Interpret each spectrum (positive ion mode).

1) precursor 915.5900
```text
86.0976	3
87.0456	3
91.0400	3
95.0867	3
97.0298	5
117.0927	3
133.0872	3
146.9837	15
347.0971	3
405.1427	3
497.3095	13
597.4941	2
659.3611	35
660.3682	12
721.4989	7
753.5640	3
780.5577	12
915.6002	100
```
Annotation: By mass alone: 133.0872 C6H13O3+, 95.0867 C7H11+, 91.0400 C3H7O3+. No formula scored well. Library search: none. Retention time: 441 s.

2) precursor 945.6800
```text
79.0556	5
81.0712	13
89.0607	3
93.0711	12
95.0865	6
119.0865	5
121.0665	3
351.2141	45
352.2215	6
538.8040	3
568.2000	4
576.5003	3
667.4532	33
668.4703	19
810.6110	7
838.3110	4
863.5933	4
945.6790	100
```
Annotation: By mass alone: 119.0865 C9H11+, 95.0865 C7H11+, 89.0607 C4H9O2+. No formula scored well. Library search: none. Retention time: 441 s.

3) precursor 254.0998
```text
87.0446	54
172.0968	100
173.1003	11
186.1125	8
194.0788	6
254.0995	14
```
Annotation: Tentatively 2-[acetyl(2-acetyloxyethyl)amino]ethyl acetate, CC(=O)OCCN(CCOC(C)=O)C(C)=O (C10H17NO5, [M+Na]+). Likely class: Carboxylic acids and derivatives. Retention time: 442 s.
Peak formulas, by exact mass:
87.0446: C4H7O2+ loss of C6H10NNaO3
172.0968: C8H14NO3+ loss of C2H3NaO2
186.1125: C9H16NO3+ loss of CHNaO2
194.0788: C8H13NNaO3+ loss of C2H4O2
254.0995: C10H17NNaO5+ precursor
Candidates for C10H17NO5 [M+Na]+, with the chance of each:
0.65 2-[acetyl(2-acetyloxyethyl)amino]ethyl acetate, CC(=O)OCCN(CCOC(C)=O)C(C)=O
0.35 none of these

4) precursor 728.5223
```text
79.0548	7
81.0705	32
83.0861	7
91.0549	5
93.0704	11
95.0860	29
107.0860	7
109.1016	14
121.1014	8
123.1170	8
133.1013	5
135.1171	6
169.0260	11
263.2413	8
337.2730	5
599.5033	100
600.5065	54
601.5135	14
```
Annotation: Likely CCCCCC=CCC=CCCCCCCCC(=O)OCC(COP(=O)(O)OC)OC(=O)CCCCCCCC=CCC=CCCCCC or a close isomer (C40H71O8P, [M+NH4]+). Retention time: 442 s.
Peak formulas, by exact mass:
79.0548: C6H7+
81.0705: C6H9+
83.0861: C6H11+
91.0549: C7H7+
93.0704: C7H9+
95.0860: C7H11+
107.0860: C8H11+
109.1016: C8H13+
121.1014: C9H13+
123.1170: C9H15+
133.1013: C10H13+
135.1171: C10H15+
169.0260: C4H10O5P+
599.5033: C39H67O4+ loss of CH8NO4P
Candidates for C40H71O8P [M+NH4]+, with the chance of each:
0.72 CCCCCC=CCC=CCCCCCCCC(=O)OCC(COP(=O)(O)OC)OC(=O)CCCCCCCC=CCC=CCCCCC
0.03 CCC=CCC=CCC=CCCCCCCCCCC(=O)OC(COC(=O)CCCCCCCC=CCCCCCC)COP(=O)(O)OC
0.25 none of these

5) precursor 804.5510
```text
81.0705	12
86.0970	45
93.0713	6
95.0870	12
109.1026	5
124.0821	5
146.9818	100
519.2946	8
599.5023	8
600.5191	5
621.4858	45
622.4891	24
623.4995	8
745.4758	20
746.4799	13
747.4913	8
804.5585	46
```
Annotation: Tentatively the lipid PC 36:4 (C44H80NO8P, [M+Na]+). Retention time: 442 s.
Peak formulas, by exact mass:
81.0705: C6H9+
86.0970: C5H12N+
146.9818: C2H5NaO4P+
804.5585: C44H80NNaO8P+ precursor

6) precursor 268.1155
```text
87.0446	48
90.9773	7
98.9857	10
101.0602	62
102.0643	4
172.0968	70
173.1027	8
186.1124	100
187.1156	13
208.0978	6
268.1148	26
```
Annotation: C11H19NNaO5+; most likely C11H19NO5 as [M+Na]+. No structure assigned. Likely class: Carboxylic acids and derivatives. This ion alone may not settle the call. Retention time: 443 s.
Peak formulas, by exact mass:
87.0446: C4H7O2+ loss of C7H12NNaO3
101.0602: C5H9O2+ loss of C6H10NNaO3
172.0968: C8H14NO3+ loss of C3H5NaO2
186.1124: C9H16NO3+ loss of C2H3NaO2
208.0978: C11H14NO3+ loss of H5NaO2
268.1148: C11H19NNaO5+ precursor

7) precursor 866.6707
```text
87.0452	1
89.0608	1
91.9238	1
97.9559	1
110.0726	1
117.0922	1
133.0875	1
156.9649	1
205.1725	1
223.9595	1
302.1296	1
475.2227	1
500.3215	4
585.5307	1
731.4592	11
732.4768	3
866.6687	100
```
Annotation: Tentative composition C48H93NNaO10+. A better scan would help confirm this. Retention time: 444 s.

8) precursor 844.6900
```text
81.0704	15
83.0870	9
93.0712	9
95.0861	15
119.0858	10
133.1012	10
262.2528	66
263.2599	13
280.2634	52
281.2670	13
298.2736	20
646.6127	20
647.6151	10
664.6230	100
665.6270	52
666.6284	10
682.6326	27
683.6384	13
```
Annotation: Tentatively the lipid HexCer 42:1;O4 (C48H93NO10, [M+H]+). Retention time: 444 s.
Peak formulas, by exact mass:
81.0704: C6H9+
95.0861: C7H11+
119.0858: C9H11+
133.1012: C10H13+
262.2528: C18H32N+
280.2634: C18H34NO+
298.2736: C18H36NO2+
646.6127: C42H80NO3+ loss of C6H14O7
647.6151: C46H79O+ loss of C2H15NO9
664.6230: C42H82NO4+ loss of C6H12O6
665.6270: C46H81O2+ loss of C2H13NO8

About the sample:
Sample origin: Zea mays
MS platform: Q-Exactive
This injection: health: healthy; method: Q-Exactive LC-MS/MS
Dataset: 3D-Maize I
Tags: Maize, Metabolomics, LC-MS/MS
